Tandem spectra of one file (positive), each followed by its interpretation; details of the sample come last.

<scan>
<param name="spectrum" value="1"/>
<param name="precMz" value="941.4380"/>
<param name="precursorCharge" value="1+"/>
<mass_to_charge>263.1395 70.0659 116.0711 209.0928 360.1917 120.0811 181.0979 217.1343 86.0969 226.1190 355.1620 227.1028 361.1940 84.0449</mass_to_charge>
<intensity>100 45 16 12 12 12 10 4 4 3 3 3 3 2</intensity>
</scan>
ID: Likely formula C24H30N4O6 ([2M+H]+, ion C48H61N8O12+). This ion alone may not settle the call. Confidence 0.74. Retention time: 518 s.
Peaks: 70.0659: C4H8N+; 116.0711: C5H10NO2+; 120.0811: C8H10N+; 181.0979: C9H13N2O2+; 209.0928: C10H13N2O3+; 217.1343: C13H17N2O+; 263.1395: C14H19N2O3+

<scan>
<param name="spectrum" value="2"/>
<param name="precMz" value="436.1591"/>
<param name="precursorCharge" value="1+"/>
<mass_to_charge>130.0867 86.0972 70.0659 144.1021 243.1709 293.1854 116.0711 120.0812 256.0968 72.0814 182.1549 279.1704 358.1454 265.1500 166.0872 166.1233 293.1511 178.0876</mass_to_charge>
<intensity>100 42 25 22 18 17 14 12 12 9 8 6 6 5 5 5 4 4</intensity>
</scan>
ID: Mass differences fit C6H12O6 to 256.0968. By mass alone: 130.0867 C6H12NO2+, 120.0812 C8H10N+, 116.0711 C5H10NO2+, 86.0972 C5H12N+, 72.0814 C4H10N+, 70.0659 C4H8N+. Often a marker: 86.0972 (leucine or isoleucine immonium), 70.0659 (proline immonium); isomers are possible. Retention time: 523 s.

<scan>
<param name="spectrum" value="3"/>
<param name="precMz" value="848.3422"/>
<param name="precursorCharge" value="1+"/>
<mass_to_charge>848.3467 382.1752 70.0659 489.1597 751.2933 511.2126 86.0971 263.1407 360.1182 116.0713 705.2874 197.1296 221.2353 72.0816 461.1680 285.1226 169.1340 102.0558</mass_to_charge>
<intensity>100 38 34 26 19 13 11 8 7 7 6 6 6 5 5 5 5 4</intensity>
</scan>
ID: By mass alone: 169.1340 C9H17N2O+, 116.0713 C5H10NO2+, 102.0558 C4H8NO2+, 86.0971 C5H12N+, 72.0816 C4H10N+, 70.0659 C4H8N+. Often a marker: 86.0971 (leucine or isoleucine immonium), 70.0659 (proline immonium); isomers are possible. Retention time: 516 s.

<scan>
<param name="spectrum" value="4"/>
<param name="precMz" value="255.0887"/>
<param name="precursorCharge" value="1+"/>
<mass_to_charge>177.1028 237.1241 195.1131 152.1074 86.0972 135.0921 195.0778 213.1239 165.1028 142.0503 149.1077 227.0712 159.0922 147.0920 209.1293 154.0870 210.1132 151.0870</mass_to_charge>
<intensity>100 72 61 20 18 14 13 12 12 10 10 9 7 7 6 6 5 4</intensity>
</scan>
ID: By mass alone: 165.1028 C9H13N2O+, 159.0922 C10H11N2+, 154.0870 C8H12NO2+, 152.1074 C9H14NO+, 149.1077 C9H13N2+, 147.0920 C9H11N2+, 135.0921 C8H11N2+, 86.0972 C5H12N+. Often a marker: 86.0972 (leucine or isoleucine immonium); isomers are possible. Retention time: 516 s.

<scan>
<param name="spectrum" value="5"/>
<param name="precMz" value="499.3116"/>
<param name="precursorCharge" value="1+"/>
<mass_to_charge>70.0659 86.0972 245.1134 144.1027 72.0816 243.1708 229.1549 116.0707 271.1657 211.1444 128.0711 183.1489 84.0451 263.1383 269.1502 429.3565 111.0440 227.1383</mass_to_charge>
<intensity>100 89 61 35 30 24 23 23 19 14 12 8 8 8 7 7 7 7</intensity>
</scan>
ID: Tentative composition C24H43N4O7+. Confidence 0.80. Retention time: 520 s.
Peaks: 70.0659: C4H8N+; 72.0816: C4H10N+; 84.0451: C4H6NO+; 86.0972: C5H12N+; 111.0440: C6H7O2+; 116.0707: C5H10NO2+; 128.0711: C6H10NO2+; 144.1027: C7H14NO2+; 211.1444: C11H19N2O2+; 229.1549: C11H21N2O3+; 243.1708: C12H23N2O3+; 245.1134: C10H17N2O5+; 269.1502: C13H21N2O4+; 271.1657: C13H23N2O4+

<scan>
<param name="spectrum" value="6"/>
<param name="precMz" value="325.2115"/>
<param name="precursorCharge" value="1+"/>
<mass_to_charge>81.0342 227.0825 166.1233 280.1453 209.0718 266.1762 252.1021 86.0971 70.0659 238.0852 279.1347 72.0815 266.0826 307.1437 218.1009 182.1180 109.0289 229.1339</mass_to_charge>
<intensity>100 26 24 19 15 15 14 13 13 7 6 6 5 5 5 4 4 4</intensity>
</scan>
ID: Likely formula C17H28N2O4 ([M+H]+, ion C17H29N2O4+). Confidence 0.75. Retention time: 521 s.
Peaks: 70.0659: C4H8N+; 72.0815: C4H10N+; 81.0342: C5H5O+; 86.0971: C5H12N+; 109.0289: C6H5O2+; 166.1233: C10H16NO+; 182.1180: C10H16NO2+; 229.1339: C14H17N2O+ loss of C3H12O3; 266.1762: C15H24NO3+ loss of C2H5NO

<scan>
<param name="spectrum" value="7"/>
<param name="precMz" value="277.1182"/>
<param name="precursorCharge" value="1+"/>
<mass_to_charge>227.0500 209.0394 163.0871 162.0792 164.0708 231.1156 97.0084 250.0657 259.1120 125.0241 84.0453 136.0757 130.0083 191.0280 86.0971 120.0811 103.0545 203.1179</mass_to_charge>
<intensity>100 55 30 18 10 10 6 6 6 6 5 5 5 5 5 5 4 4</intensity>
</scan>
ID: Likely formula C14H16N2O4 ([M+H]+, ion C14H17N2O4+). Retention time: 523 s.

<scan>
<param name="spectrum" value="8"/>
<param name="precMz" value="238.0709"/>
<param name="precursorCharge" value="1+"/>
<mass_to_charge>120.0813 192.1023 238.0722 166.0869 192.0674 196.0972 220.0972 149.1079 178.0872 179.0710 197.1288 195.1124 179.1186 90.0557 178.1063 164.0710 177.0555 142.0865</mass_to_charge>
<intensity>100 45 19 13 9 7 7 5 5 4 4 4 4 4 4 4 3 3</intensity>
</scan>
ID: Likely formula C11H11NO5 ([M+H]+, ion C11H12NO5+). Confidence 0.86. Retention time: 518 s.
Peaks: 120.0813: C8H10N+; 166.0869: C9H12NO2+ loss of C2O3; 192.0674: C10H10NO3+ loss of CH2O2; 238.0722: C11H12NO5+ (precursor)
Chance of each structure for C11H11NO5 [M+H]+: N-(carboxycarbonyl)-phenylalanine, O=C(O)C(=O)NC(Cc1ccccc1)C(=O)O, p=0.14; something else, p=0.86

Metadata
Source given for the study: cereal vinegar sediment (food)
MS platform: Q Exactive HF-X
Preparation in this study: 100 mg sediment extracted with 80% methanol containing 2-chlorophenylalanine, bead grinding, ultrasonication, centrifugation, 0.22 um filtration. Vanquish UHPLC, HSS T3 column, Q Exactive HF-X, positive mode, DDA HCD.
Study design: Untargeted LC-MS/MS profiling of the metabolite composition of cereal vinegar sediment, a precipitate from traditional grain vinegar. Runs are replicate extracts of the same sediment in positive mode; the hepatoprotective mouse study is not part of these runs.
Method: positive mode, HSS T3, Q Exactive HF-X
Extract: 80% methanol
Material: cereal vinegar sediment
Data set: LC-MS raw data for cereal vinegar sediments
Tags: cereal vinegar sediment, LC-MS
